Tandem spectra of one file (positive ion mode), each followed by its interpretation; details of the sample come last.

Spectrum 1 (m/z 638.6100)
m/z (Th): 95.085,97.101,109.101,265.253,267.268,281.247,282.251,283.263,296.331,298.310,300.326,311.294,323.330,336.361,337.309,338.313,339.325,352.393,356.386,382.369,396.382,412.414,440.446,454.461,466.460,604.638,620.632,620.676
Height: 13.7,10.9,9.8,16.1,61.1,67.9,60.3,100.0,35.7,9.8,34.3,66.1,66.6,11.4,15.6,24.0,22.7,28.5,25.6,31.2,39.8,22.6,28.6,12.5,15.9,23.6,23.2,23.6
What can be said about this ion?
Low-mass fragments fit 109.101 C8H13+, 97.101 C7H13+, 95.085 C7H11+. Formula candidates: C40H80NO4+ 0.27. Retention 63.2 min.

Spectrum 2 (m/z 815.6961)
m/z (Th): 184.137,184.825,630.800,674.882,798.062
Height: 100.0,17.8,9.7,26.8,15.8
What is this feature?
Tentatively the lipid SM 42:1;O2 (C47H95N2O6P, [M+H]+). A better scan would help confirm this. Retention 63.2 min.

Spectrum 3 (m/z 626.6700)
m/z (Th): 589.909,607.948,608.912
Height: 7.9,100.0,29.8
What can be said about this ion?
Ion formula probably C41H86NO2+. What was isolated is the M+2 isotope of that ion. Retention 63.2 min.

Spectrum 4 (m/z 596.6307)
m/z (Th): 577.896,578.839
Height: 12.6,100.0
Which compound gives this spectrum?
Reads as inorganic or metal-containing ion. A better scan would help confirm this. Retention 63.3 min.

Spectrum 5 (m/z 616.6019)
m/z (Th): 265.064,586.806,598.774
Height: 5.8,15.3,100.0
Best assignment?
The ion is C41H78NO2+. A better scan would help confirm this. Much of the strong signal is not assigned to this ion. Retention 63.3 min.

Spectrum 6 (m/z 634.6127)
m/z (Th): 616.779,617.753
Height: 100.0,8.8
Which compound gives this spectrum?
The ion is C41H80NO3+. A better scan would help confirm this. Retention 63.3 min.

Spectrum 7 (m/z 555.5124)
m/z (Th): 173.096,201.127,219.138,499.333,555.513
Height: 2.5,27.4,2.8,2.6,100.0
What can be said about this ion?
Formula candidates: C38H67O2+ 0.86. Under C38H67O2+: fragments: 219.138 C14H19O2+, 201.127 C14H17O+, 173.096 C12H13O+. Retention 63.3 min.

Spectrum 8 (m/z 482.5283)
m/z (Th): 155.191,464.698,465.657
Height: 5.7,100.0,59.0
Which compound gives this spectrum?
Ion formula probably C32H68NO+. Retention 63.4 min.

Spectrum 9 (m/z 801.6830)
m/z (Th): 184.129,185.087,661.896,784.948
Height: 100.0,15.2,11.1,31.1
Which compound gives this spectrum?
Ion formula probably C46H94N2O6P+. Much of the strong signal is not assigned to this ion. Retention 63.4 min.

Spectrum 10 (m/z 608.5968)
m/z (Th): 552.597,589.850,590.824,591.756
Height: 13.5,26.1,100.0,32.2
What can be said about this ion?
The ion is C39H78NO3+. A better scan would help confirm this. Retention 63.4 min.

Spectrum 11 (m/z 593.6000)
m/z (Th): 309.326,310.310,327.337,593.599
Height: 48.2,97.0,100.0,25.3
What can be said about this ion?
[M+H]+ of C38H76N2O2; probably CCCCCCCCCCCCCCCCCC(=O)NCCNC(=O)CCCCCCCCCCCCCCCCC or a near isomer. Class: Fatty Acyls. Retention 63.4 min.
Assigned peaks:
309.326 C20H41N2+
310.310 C20H40NO+
327.337 C20H43N2O+
593.599 C38H77N2O2+ (precursor)
Chance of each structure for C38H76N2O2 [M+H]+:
CCCCCCCCCCCCCCCCCC(=O)NCCNC(=O)CCCCCCCCCCCCCCCCC: 74%
something else: 26%

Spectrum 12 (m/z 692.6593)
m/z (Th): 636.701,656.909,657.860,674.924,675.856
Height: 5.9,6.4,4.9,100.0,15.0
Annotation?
Reads as inorganic or metal-containing ion. A better scan would help confirm this. Retention 63.5 min.

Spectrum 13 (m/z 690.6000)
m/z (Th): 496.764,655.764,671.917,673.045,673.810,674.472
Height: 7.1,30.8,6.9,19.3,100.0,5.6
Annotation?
The ion is C43H80NO5+. A better scan would help confirm this. Much of the strong signal is not assigned to this ion. Retention 63.5 min.

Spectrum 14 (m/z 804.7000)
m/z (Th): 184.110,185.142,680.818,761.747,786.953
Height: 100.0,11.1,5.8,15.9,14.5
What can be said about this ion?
Tentatively the lipid SM 41:0;O2 (C46H95N2O6P, [M+H]+). What was isolated is the M+1 isotope of that ion. Retention 63.5 min.

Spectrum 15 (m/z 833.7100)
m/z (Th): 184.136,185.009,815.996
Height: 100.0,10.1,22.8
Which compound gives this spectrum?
Ion formula probably C47H98N2O7P+. A better scan would help confirm this. Retention 63.5 min.

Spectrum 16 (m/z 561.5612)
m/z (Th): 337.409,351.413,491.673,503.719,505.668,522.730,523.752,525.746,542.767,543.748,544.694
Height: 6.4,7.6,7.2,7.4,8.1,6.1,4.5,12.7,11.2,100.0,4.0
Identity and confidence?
Ion formula probably C38H73O2+. A better scan would help confirm this. Retention 63.6 min.

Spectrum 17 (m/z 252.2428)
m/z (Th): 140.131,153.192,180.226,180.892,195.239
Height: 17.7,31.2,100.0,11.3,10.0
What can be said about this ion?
The ion is C15H30N3+. A better scan would help confirm this. Much of the strong signal is not assigned to this ion. Retention 63.6 min.

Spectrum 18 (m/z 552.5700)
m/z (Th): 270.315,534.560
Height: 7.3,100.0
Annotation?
C36H74NO2+; most likely C36H73NO2 as [M+H]+. No structure assigned. Retention 63.7 min.
Assigned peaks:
270.315 C18H40N+
534.560 C36H72NO+
Chance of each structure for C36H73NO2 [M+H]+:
12-hydroxy-N-octadecyloctadecanamide, CCCCCCCCCCCCCCCCCCNC(=O)CCCCCCCCCCC(O)CCCCCC: 16%
something else: 84%

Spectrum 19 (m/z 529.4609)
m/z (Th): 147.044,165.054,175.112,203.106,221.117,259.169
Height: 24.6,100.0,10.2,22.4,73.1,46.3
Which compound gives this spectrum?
[M+H]+ of C35H60O3; a weak lead is CCCCCCCCCCCCCCCCCCOC(=O)C=Cc1cc(C(C)(C)C)c(O)c(C(C)(C)C)c1 or something close to it. Class: Fatty Acyls. Retention 63.7 min.
Assigned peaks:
147.044 C9H7O2+
165.054 C9H9O3+
175.112 C12H15O+
203.106 C13H15O2+
221.117 C13H17O3+
259.169 C17H23O2+
Chance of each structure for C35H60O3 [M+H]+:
CCCCCCCCCCCCCCCCCCOC(=O)C=Cc1cc(C(C)(C)C)c(O)c(C(C)(C)C)c1: 70%
something else: 30%

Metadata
Organism: Homo sapiens
MS platform: LTQ Orbitrap Velos
Preparation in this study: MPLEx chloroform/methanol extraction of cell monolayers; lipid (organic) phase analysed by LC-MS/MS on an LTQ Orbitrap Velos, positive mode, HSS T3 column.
Material: primary human airway epithelial cells
Time: 0 h
Treatment: icMERS-CoV infection
Method: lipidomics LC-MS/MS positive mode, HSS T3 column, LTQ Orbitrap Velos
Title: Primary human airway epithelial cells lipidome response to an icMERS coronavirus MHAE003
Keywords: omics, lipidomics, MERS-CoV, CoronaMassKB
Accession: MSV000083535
